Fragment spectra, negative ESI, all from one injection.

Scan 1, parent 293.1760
66.942 184
79.058 188
96.969 328
150.006 216
192.993 186
220.147 546 C14H20O2-•
221.154 999 C14H21O2- loss of C3H4O2
236.105 486 C13H16O4-•
244.739 204
-> The ion is C17H25O4-. A better scan would help confirm this. Retention time: 14.5 min. Energy setting: 35.

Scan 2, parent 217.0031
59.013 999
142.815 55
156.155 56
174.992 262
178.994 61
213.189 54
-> Neutral losses: C2H2O to 174.992. No formula scored well. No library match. Retention time: 14.5 min. Energy setting: 35.

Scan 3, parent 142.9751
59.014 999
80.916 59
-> Ion formula probably C2H4ClO5-. Another ion of the same compound would help confirm this. The spectrum may be mixed. Retention time: 14.6 min. Energy setting: 35.

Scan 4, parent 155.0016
59.014 999 C2H3O2- loss of CH4O3S
-> Ion formula probably C3H7O5S-. The call may need more than this one scan. Retention time: 14.6 min. Energy setting: 35.
Possible structures for C3H8O5S [M-H]- (probability): LLQ, O=S(=O)(O)CC(O)CO: 45%; 2,2-dihydroxypropane-1-sulfonic acid, CC(O)(O)CS(=O)(=O)O: 3%; none of these: 52%

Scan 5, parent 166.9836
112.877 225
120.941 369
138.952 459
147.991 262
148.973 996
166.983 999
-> Likely inorganic or metal-containing ion. Retention time: 14.6 min. Energy setting: 35.

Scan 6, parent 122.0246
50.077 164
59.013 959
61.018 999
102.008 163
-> The ion is C6H4NO2-. A better scan would help confirm this. Retention time: 14.6 min. Energy setting: 35.

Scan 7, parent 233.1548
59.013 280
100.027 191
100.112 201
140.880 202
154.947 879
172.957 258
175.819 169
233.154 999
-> The ion is C15H21O2-. A better scan would help confirm this. Much of the strong signal is not assigned to this ion. Retention time: 14.6 min. Energy setting: 35.

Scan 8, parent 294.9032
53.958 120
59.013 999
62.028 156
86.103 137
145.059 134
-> Likely salt cluster ion: C4H6O8ClK2-. A better scan would help confirm this. Retention time: 14.6 min. Energy setting: 35.

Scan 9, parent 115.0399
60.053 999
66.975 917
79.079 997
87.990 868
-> Ion formula probably C5H7O3-. A better scan would help confirm this. Much of the strong signal is not assigned to this ion. The spectrum may be mixed. Retention time: 14.6 min. Energy setting: 35.

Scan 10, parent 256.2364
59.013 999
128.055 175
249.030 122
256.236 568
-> Ion C16H31O2-, likely [M-H]- of C16H32O2; structure open. What was isolated is the M+1 isotope of that ion. Retention time: 14.6 min. Energy setting: 35.

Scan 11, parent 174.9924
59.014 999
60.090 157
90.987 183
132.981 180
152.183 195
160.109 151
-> Neutral losses: C2H2O to 132.981. No formula scored well. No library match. Retention time: 14.6 min. Energy setting: 35.

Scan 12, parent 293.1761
96.969 285
99.981 280
115.137 248
141.098 249
164.083 257 C10H12O2-•
170.204 237
178.108 240
220.146 537 C14H20O2-•
221.154 999 C14H21O2- loss of C3H4O2
236.105 773 C13H16O4-•
246.938 255
-> The ion is C17H25O4-. A better scan would help confirm this. Retention time: 14.6 min. Energy setting: 35.

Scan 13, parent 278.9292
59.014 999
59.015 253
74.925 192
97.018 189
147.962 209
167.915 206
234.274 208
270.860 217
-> Likely salt cluster ion: C4H6O8ClNaK-. A better scan would help confirm this. Retention time: 14.6 min. Energy setting: 35.

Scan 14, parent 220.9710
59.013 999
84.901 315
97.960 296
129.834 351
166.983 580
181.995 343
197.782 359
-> Likely inorganic or metal-containing ion. Retention time: 14.6 min. Energy setting: 35.

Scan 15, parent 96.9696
60.993 999 CHO3- loss of HCl
78.959 662 CClO2- loss of H2O
93.042 88
93.046 89
-> Ion CH2ClO3-, likely [M-H]- of CH3ClO3; structure open. A better scan would help confirm this. Retention time: 14.6 min. Energy setting: 35.
Possible structures (probability): chloromethanetriol, OC(O)(O)Cl as [M-H]-: 28%; Carbonic acid, O=C(O)O as [M+Cl]-: 6%; none of these: 66%

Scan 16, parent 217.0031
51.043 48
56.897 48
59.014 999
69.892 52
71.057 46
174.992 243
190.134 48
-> Neutral losses: C2H2O to 174.992. Formula candidates: C4H11O6P2- (39% of fragment height). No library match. Retention time: 14.6 min. Energy setting: 35.

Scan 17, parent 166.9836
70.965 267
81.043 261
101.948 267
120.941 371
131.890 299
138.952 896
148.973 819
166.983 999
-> Likely inorganic or metal-containing ion. A better scan would help confirm this. Retention time: 14.6 min. Energy setting: 35.

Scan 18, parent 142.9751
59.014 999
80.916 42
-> Ion formula probably C2H4ClO5-. Another ion of the same compound would help confirm this. The spectrum may be mixed. Retention time: 14.6 min. Energy setting: 35.

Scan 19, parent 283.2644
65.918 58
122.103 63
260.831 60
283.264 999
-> Ion formula probably C18H35O2-. Retention time: 14.6 min. Energy setting: 35.

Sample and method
Species: Vibrio cholerae
Acquired on: Thermo Fusion Orbitrap
Material: bacterial cells
Strain: N16961 background
Method: hilic neg
Run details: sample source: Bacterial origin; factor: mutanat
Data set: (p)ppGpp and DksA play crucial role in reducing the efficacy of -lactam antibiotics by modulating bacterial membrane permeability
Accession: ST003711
